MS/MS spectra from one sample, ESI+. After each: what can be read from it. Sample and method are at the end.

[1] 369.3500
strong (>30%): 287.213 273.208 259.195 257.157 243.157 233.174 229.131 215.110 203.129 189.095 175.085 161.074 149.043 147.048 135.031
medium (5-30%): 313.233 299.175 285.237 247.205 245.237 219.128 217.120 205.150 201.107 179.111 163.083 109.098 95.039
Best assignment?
The ion is C27H45+. This scan alone may not settle the call. Much of the strong signal is not assigned to this ion. Observed at 1676 s.

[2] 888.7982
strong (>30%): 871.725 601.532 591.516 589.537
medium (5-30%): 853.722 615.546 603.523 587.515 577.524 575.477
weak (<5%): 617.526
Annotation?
Ion formula probably C56H106NO6+. Observed at 1677 s.

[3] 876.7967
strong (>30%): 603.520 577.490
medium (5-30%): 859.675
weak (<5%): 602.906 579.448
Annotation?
Ion formula probably C55H106NO6+. This scan alone may not settle the call. Much of the strong signal is not assigned to this ion. Observed at 1678 s.

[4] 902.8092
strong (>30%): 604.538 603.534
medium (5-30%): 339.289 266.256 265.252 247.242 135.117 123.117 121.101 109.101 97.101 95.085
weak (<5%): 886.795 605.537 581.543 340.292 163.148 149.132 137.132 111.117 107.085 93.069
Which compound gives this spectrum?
Ion formula probably C57H108NO6+. Observed at 1679 s.
Fragment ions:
95.085 C7H11+
97.101 C7H13+
109.101 C8H13+
111.117 C8H15+
121.101 C9H13+
123.117 C9H15+
135.117 C10H15+
149.132 C11H17+
247.242 C18H31+
265.252 C18H33O+
339.289 C21H39O3+
603.534 C39H71O4+

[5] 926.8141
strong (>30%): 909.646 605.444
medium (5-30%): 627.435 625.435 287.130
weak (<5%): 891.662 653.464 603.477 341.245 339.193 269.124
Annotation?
Ion formula probably C59H108NO6+. Much of the strong signal is not assigned to this ion. Observed at 1680 s.

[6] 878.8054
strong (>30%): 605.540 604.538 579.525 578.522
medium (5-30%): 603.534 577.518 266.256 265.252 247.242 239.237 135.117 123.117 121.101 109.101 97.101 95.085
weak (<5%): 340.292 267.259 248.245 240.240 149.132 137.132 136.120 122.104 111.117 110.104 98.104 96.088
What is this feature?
Ion formula probably C55H106NO6+. What was isolated is the M+2 isotope of that ion. Observed at 1680 s.

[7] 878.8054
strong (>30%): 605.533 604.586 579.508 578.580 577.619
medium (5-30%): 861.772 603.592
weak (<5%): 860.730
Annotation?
The ion is C55H106NO6+. What was isolated is the M+2 isotope of that ion. Observed at 1681 s.

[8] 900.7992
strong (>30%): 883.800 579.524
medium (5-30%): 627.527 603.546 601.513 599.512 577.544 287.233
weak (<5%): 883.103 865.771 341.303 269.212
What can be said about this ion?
The ion is C57H106NO6+. This scan alone may not settle the call. Observed at 1681 s.

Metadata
Organism: Homo sapiens
Mass spectrometer: LTQ Velos ETD
Study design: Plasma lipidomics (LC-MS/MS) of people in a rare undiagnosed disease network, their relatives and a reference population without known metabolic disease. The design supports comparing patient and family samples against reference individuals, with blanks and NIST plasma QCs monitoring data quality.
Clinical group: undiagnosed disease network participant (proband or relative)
Method: LC-MS/MS lipidomics positive mode
Material: blood plasma
Project: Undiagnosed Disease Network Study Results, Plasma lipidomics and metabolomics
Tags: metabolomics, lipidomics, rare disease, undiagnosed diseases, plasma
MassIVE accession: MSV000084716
